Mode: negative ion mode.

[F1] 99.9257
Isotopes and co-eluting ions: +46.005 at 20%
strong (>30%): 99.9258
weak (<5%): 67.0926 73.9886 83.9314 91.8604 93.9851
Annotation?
Reads as inorganic or metal-containing ion. RT 10.0 min. Energy setting: 60.

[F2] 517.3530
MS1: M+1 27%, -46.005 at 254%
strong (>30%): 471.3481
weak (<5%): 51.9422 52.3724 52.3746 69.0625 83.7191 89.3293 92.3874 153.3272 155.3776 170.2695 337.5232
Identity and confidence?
Composition C31H49O6-; not identified further. Class: Prenol lipids. RT 10.1 min. Energy setting: 60.
Annotated peaks: 471.3481 = C30H47O4- (loss of CH2O2)

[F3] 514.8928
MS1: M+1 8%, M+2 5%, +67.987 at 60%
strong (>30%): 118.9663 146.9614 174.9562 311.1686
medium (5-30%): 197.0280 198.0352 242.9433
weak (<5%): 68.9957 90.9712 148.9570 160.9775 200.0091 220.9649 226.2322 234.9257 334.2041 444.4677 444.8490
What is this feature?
Reads as inorganic or metal-containing ion. RT 10.2 min. Energy setting: 60.

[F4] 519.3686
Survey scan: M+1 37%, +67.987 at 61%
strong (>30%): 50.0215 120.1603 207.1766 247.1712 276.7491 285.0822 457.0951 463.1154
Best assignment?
Best ion formula, uncertain: C31H51O6-. Much of the strong signal is not assigned to this ion. RT 10.4 min. Energy setting: 60.

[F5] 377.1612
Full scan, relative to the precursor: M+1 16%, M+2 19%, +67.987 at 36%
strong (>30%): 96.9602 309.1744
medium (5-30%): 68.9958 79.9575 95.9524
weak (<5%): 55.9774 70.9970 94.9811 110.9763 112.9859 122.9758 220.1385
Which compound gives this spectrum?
Tentatively C12-ae1s (tentative), CCCCCCCCCCCCOCCOS(=O)(=O)O or a related isomer (C14H30O5S, [M-H+HCOONa]-). Class: Organic sulfuric acids and derivatives. Another ion of the same compound would help confirm this. RT 10.5 min. Energy setting: 60.
Annotated peaks: 309.1744 = C14H29O5S- (loss of CHNaO2); 122.9758 = C2H3O4S-; 96.9602 = HO4S-; 68.9958 = CH2NaO2-

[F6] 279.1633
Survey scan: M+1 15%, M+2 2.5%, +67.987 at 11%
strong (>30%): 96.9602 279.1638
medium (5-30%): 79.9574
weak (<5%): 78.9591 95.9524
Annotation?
Likely calcium adduct ion: CaC15H27O2-. RT 10.6 min. Energy setting: 60.

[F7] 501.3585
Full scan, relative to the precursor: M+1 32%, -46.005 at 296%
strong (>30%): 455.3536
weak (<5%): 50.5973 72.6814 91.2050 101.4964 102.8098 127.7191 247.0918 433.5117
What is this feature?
Composition C31H49O5-; not identified further. Class: Prenol lipids. RT 10.6 min. Energy setting: 60.
Annotated peaks: 455.3536 = C30H47O3- (loss of CH2O2)

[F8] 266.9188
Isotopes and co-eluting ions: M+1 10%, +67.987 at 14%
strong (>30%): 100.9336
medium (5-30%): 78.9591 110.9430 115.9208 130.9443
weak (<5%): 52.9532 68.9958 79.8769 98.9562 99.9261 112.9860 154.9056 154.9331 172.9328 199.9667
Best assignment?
Reads as inorganic or metal-containing ion. RT 10.9 min. Energy setting: 60.

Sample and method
Organism or sample type: Quercus ilex
Mass spectrometer: Thermo Q Exactive Orbitrap
Method: negative mode
Material: leaf
Time: day 12
Treatment: control (watered, not inoculated)
Sample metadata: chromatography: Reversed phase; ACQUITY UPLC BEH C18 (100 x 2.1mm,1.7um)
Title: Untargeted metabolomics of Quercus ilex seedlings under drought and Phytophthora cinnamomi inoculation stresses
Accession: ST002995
